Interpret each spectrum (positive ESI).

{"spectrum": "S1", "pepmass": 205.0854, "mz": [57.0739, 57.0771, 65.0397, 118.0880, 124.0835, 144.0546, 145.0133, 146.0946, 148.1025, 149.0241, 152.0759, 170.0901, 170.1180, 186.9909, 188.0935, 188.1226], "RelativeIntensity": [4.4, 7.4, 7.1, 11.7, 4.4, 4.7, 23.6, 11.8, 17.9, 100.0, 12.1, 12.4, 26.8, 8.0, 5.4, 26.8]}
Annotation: Ion formula C12H13O3+; adduct and structure open. RT = 1.1 min

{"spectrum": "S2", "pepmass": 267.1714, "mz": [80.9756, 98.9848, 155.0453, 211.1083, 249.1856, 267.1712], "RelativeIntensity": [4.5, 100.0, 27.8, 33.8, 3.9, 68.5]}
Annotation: Formula candidates: C12H28O4P+, score 0.42. Losses from the precursor: C4H8 to 211.1083. RT = 1.1 min

{"spectrum": "S3", "pepmass": 286.2372, "mz": [57.0759, 59.0662, 81.0730, 93.0702, 109.1011, 121.1014, 135.0770, 155.1420, 205.1958, 223.2059, 230.1206, 233.1906, 233.2300, 251.2006, 269.1800, 269.2122, 269.2430, 286.2391], "RelativeIntensity": [6.3, 9.7, 10.0, 6.3, 6.9, 7.8, 6.2, 11.9, 6.8, 9.8, 6.2, 13.6, 6.9, 70.8, 12.8, 100.0, 30.8, 51.9], "annotation": ["", "", "", "C7H9+", "C8H13+", "C9H13+", "", "C10H19O+", "C15H25+ loss of CH7NO3", "C15H27O+ loss of CH5NO2", "", "C16H25O+ loss of 2 H2O + NH3", "", "C16H27O2+ loss of H2O + NH3", "", "C16H29O3+ loss of NH3", "", "precursor"]}
Annotation: Best ion formula, uncertain: C16H32NO3+. RT = 1.1 min

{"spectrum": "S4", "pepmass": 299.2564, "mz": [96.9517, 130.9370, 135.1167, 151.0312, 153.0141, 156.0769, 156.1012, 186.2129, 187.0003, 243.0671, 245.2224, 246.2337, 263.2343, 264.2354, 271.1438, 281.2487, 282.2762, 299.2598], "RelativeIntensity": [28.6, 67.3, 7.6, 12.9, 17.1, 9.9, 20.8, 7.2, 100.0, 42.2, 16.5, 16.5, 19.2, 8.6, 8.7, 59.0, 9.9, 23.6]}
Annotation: Best ion formula, uncertain: C18H35O3+. This spectrum alone may not be enough to confirm it. RT = 1.1 min

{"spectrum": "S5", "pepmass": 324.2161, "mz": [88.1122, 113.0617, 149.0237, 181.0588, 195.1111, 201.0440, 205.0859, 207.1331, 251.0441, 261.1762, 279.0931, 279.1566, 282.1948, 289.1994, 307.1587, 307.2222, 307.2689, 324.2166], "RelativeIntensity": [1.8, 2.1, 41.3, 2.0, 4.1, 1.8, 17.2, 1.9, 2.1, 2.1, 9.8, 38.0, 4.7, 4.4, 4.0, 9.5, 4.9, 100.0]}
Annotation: Ion formula C18H30NO4+; adduct and structure open. This scan alone may not settle the call. RT = 1.1 min

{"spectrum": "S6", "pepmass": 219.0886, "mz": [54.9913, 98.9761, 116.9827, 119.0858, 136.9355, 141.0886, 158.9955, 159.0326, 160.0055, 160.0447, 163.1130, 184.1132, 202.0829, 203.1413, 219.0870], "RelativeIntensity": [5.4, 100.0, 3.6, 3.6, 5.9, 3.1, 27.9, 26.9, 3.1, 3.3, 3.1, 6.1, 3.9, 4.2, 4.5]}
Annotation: Likely metal adduct ion. RT = 1.1 min

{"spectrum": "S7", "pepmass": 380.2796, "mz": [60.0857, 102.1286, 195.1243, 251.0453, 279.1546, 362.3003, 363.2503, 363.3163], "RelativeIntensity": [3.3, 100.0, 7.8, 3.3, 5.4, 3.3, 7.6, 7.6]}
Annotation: Formula candidates: C22H38NO4+, score 0.86. Fragments with one fitting formula: 102.1286 C6H16N+. RT = 1.1 min

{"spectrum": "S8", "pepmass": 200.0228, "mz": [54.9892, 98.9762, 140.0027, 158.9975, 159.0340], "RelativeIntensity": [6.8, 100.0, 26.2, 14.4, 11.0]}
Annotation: Reads as calcium adduct ion (CaC6H10NO4+). RT = 1.3 min

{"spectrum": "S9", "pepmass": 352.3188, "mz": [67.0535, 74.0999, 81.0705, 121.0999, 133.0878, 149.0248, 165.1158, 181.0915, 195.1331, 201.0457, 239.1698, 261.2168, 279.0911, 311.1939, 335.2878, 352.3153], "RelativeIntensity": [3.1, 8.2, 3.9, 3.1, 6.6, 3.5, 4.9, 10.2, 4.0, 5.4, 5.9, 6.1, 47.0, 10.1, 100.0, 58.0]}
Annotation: Best ion formula, uncertain: C22H42NO2+. This scan alone may not settle the call. RT = 1.3 min

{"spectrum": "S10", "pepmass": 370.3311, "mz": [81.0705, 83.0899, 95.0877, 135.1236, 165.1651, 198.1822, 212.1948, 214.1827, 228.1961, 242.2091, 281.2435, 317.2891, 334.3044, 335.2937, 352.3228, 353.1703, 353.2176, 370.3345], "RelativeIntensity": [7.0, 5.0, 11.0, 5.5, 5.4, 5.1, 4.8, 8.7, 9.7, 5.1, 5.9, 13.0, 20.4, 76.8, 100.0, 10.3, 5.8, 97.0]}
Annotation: Formula candidates: C22H44NO3+, score 0.91. If right, neutral C22H43NO3, [M+H]+. If C22H44NO3+: fragments: 352.3228 C22H42NO2+, 335.2937 C22H39O2+, 228.1961 C13H26NO2+, 81.0705 C6H9+. Losses from the precursor: H2O to 352.3228, H2O + NH3 to 335.2937. RT = 1.3 min

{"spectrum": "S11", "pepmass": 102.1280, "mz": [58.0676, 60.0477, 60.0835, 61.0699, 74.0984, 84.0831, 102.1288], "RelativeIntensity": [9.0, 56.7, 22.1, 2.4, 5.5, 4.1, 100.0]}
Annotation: Best ion formula, uncertain: C6H16N+. RT = 1.3 min

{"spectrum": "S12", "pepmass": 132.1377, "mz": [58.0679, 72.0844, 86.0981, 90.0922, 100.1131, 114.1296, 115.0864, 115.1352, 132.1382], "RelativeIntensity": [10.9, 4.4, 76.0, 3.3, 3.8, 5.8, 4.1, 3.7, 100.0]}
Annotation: Best ion formula, uncertain: C7H18NO+. This spectrum alone may not be enough to confirm it. RT = 1.3 min

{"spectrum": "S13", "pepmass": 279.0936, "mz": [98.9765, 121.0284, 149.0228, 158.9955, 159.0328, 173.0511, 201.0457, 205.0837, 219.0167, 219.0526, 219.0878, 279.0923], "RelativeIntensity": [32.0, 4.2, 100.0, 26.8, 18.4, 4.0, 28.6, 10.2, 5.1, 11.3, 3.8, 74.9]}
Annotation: Ion formula C18H16OP+; adduct and structure open. Much of the strong signal is not assigned to this ion. RT = 1.3 min

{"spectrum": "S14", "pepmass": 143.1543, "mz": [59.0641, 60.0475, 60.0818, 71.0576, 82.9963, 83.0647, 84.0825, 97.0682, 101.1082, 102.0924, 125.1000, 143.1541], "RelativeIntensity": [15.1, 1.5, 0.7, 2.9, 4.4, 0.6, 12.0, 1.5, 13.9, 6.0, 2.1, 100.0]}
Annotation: Best ion formula, uncertain: C8H19N2+. Another ion of the same compound would help confirm this. RT = 1.3 min

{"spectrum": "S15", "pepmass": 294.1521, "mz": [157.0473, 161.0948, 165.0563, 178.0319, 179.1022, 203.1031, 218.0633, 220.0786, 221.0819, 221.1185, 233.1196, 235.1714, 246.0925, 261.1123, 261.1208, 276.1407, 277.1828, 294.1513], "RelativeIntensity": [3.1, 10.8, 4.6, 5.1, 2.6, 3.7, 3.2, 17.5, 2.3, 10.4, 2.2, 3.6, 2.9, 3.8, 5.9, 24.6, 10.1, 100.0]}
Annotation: Formula candidates: C16H24NO2S+, score 0.31. Losses from the precursor: H2O to 276.1407. RT = 1.3 min

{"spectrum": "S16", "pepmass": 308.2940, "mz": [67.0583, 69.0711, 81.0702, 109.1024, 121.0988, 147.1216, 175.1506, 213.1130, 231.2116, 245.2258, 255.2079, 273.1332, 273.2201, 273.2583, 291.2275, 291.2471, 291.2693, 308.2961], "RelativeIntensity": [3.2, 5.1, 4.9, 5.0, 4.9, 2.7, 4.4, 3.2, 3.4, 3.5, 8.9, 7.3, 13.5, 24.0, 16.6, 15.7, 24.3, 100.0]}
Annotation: Best ion formula, uncertain: C20H38NO+. RT = 1.4 min

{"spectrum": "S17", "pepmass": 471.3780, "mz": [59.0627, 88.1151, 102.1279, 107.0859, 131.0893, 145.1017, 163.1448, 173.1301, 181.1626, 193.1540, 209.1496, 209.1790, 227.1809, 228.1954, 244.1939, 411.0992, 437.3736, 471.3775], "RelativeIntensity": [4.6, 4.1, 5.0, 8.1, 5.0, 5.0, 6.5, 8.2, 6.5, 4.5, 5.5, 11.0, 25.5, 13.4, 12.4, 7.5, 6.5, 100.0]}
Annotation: Fragments with one fitting formula: 145.1017 C11H13+, 107.0859 C8H11+, 102.1279 C6H16N+. RT = 1.4 min

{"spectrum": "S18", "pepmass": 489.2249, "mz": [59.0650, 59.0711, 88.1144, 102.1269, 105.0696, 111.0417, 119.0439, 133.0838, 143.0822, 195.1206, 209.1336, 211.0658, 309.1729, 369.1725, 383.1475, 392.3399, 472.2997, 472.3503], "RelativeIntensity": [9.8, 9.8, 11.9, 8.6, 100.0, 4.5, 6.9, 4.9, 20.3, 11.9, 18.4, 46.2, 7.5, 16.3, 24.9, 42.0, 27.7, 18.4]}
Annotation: Fragments with one fitting formula: 105.0696 C8H9+, 102.1269 C6H16N+. RT = 1.4 min

{"spectrum": "S19", "pepmass": 506.2556, "mz": [105.0702, 119.0502, 249.1114, 365.2683, 369.1696, 383.1493, 489.2271], "RelativeIntensity": [18.6, 4.8, 13.1, 89.3, 8.5, 7.8, 100.0], "annotation": ["C8H9+", "", "C14H17O4+", "", "C22H25O5+", "C22H23O6+", "C30H33O6+ loss of NH3"]}
Annotation: Best ion formula, uncertain: C30H36NO6+. RT = 1.4 min

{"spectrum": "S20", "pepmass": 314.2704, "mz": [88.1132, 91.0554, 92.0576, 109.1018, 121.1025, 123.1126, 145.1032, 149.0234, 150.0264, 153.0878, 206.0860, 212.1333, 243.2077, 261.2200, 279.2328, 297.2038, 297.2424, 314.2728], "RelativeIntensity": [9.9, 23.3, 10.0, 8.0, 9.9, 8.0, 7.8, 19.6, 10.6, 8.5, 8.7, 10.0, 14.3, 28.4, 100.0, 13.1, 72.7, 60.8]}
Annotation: Formula candidates: C18H36NO3+, score 0.58. If C18H36NO3+: main product ions: 297.2424 C18H33O3+, 279.2328 C18H31O2+, 261.2200 C18H29O+, 109.1018 C8H13+. Losses from the precursor: H2O + NH3 to 279.2328. RT = 1.4 min

{"spectrum": "S21", "pepmass": 422.3239, "mz": [261.1681, 331.1533, 363.2484, 376.3156, 405.2321, 405.3161, 422.3236], "RelativeIntensity": [4.0, 2.3, 65.4, 2.2, 3.4, 3.9, 100.0], "annotation": ["", "", "C20H36NaO4+ loss of C3H9N", "", "", "", "precursor"]}
Annotation: Probably CAR 16:0, C23H45NO4, as [M+Na]+. Another ion of the same compound would help confirm this. RT = 1.4 min

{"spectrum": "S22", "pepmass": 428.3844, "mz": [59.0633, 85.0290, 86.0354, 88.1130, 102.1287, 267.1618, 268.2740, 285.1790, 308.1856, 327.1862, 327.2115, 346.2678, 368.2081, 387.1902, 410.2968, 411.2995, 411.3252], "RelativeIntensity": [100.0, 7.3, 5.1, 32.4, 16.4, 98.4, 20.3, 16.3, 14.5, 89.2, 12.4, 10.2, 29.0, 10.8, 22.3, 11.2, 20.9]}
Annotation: Fragments with one fitting formula: 102.1287 C6H16N+, 88.1130 C5H14N+, 85.0290 C4H5O2+. RT = 1.4 min

{"spectrum": "S23", "pepmass": 634.4509, "mz": [88.1126, 89.0609, 133.0852, 165.0916, 177.1113, 221.1353, 247.2028, 291.2318, 309.1903, 335.2570, 417.3049, 418.3014, 491.2816, 529.3712, 574.2330, 617.3286, 617.4243, 634.4515], "RelativeIntensity": [1.4, 1.0, 1.9, 0.6, 1.1, 0.5, 1.8, 4.4, 0.7, 1.1, 0.6, 3.1, 2.3, 0.6, 0.5, 0.9, 15.1, 100.0], "annotation": ["", "", "C6H13O3+", "C10H13O2+", "C8H17O4+", "", "", "C19H31O2+", "C14H29O7+", "C21H35O3+", "", "", "C24H43O10+", "", "", "", "C33H61O10+ loss of NH3", "precursor"]}
Annotation: [M+NH4]+ of C33H60O10; best candidate, uncertain: Nonoxynol-9, CCCCCCCCCc1ccc(OCCOCCOCCOCCOCCOCCOCCOCCOCCO)cc1. Class: Phenol ethers. RT = 1.5 min.
Candidates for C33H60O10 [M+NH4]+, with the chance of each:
- Nonoxynol-9, CCCCCCCCCc1ccc(OCCOCCOCCOCCOCCOCCOCCOCCOCCO)cc1: 0.64
- CCC(C)CCC(CC)c1ccc(OCCOCCOCCOCCOCCOCCOCCOCCOCCO)cc1: 0.07
- CCC(C)CC(C)(CC)c1ccc(OCCOCCOCCOCCOCCOCCOCCOCCOCCO)cc1: 0.06
- CCCCCCC(C)(C)c1ccc(OCCOCCOCCOCCOCCOCCOCCOCCOCCO)cc1: 0.04
- not listed: 0.19

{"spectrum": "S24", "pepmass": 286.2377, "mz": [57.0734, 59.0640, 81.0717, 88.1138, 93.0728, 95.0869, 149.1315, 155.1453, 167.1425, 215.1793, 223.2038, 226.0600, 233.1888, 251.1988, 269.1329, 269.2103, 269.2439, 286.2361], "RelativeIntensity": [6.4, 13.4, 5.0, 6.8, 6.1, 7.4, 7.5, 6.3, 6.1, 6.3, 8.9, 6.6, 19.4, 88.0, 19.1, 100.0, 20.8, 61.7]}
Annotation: Formula candidates: C16H32NO3+, score 0.87. If right, neutral C16H31NO3, [M+H]+. If C16H32NO3+: fragments: 269.2103 C16H29O3+, 251.1988 C16H27O2+, 233.1888 C16H25O+, 215.1793 C16H23+, 167.1425 C11H19O+, 149.1315 C11H17+. Losses from the precursor: NH3 to 269.2103. RT = 1.5 min

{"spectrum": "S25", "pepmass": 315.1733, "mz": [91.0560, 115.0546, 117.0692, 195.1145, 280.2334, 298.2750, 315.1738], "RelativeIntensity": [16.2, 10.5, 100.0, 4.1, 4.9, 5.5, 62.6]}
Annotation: Fragments with one fitting formula: 117.0692 C9H9+, 115.0546 C9H7+. RT = 1.5 min

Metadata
Sample origin: Homo sapiens
This injection: material: cultured cells; genotype: ACADM knockdown (shACADM6); strain: GSC 8-11
Title: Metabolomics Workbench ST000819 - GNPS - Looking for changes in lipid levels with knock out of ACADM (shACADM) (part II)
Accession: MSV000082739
